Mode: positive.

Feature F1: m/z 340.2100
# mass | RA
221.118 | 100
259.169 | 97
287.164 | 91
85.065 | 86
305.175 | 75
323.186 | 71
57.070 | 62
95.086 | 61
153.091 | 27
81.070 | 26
Losses from the precursor: H2O + NH3 to 305.175. Likely formula C18H26O5 ([M+NH4]+, ion C18H30NO5+). This scan alone may not settle the call. Retention time: 3.7 min.

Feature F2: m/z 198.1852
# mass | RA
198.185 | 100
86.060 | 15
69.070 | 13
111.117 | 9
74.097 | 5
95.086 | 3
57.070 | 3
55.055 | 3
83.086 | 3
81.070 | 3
Likely formula C12H23NO ([M+H]+, ion C12H24NO+). Retention time: 3.7 min.

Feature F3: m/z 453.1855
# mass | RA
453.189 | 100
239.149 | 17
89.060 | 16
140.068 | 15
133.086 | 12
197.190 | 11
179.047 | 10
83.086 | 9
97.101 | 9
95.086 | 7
Likely formula C24H30O7 ([M+Na]+, ion C24H30NaO7+). Another ion of the same compound would help confirm this. Retention time: 3.7 min.

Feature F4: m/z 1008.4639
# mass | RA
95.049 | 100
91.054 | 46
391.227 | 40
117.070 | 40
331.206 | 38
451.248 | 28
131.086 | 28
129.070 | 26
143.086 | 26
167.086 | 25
By mass alone: 131.086 C10H11+, 117.070 C9H9+, 91.054 C7H7+. No formula scored well. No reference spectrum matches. Retention time: 3.7 min.

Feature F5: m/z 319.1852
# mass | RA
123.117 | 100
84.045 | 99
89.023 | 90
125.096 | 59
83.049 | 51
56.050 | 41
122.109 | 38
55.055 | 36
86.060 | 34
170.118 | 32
Likely formula C14H23NO6 ([M+NH4]+, ion C14H27N2O6+). Another ion of the same compound would help confirm this. Retention time: 3.7 min.

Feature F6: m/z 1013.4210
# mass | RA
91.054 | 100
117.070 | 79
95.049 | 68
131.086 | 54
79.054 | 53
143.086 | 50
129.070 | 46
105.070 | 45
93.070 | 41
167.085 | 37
By mass alone: 131.086 C10H11+, 117.070 C9H9+, 91.054 C7H7+. No formula scored well. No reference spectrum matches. Retention time: 3.7 min.

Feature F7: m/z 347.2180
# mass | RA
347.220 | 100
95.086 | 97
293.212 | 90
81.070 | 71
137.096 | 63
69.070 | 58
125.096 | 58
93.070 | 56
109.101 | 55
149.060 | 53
Likely formula C19H32O4 ([M+Na]+, ion C19H32NaO4+). This scan alone may not settle the call. Retention time: 3.8 min.

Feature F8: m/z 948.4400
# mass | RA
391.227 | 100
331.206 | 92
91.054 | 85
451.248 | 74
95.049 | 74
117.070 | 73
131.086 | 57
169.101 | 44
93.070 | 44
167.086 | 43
By mass alone: 131.086 C10H11+, 117.070 C9H9+, 91.054 C7H7+. No formula scored well. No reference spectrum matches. Retention time: 3.8 min.

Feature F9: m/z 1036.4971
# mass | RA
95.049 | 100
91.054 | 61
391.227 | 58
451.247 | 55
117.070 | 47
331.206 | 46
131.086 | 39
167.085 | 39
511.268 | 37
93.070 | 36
By mass alone: 131.086 C10H11+, 117.070 C9H9+, 91.054 C7H7+. No formula scored well. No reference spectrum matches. Retention time: 3.8 min.

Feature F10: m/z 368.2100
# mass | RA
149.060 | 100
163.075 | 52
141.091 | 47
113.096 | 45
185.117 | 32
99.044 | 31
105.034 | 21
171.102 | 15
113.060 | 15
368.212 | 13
Tentative composition C18H32NaO6+. What was isolated is the M+1 isotope of that ion. Retention time: 3.8 min.

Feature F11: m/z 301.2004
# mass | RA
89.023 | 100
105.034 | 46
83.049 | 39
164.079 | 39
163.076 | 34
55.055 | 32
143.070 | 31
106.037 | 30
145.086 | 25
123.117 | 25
Tentative composition C16H29O5+. Another ion of the same compound would help confirm this. Retention time: 3.8 min.

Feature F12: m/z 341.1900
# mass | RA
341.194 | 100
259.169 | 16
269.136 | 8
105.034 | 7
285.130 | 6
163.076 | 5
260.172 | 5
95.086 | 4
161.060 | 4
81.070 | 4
By mass alone: 95.086 C7H11+, 81.070 C6H9+. No formula scored well. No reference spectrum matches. Retention time: 3.8 min.

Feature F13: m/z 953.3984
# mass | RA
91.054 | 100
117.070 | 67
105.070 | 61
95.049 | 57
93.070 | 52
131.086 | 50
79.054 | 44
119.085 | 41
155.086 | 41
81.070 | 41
By mass alone: 117.070 C9H9+, 105.070 C8H9+, 91.054 C7H7+. No formula scored well. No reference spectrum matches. Retention time: 3.8 min.

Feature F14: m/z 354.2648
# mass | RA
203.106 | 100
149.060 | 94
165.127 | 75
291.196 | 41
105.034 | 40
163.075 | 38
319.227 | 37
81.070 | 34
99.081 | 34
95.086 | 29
Losses from the precursor: H2O + NH3 to 319.227. Assigned ions: 319.227 C20H31O3+, 291.196 C18H27O3+, 165.127 C11H17O+, 163.075 C10H11O2+, 149.060 C9H9O2+, 105.034 C7H5O+. Tentative composition C20H36NO4+. Retention time: 3.8 min.
Ranked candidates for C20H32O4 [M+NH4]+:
  Prostaglandin A1, CCCCCC(O)C=CC1C=CC(=O)C1CCCCCCC(=O)O 0.10
  none of these 0.90

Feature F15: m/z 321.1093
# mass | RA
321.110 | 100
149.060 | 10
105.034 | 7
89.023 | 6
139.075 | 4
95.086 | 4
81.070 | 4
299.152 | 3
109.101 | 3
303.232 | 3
Tentative composition C15H22KO5+. Retention time: 3.8 min.

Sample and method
Source: Homo sapiens
Instrument: Q Exactive
Extract: ethanol-water (9:1)
Time: day 3
Method: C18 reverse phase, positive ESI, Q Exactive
Material: arm skin swab
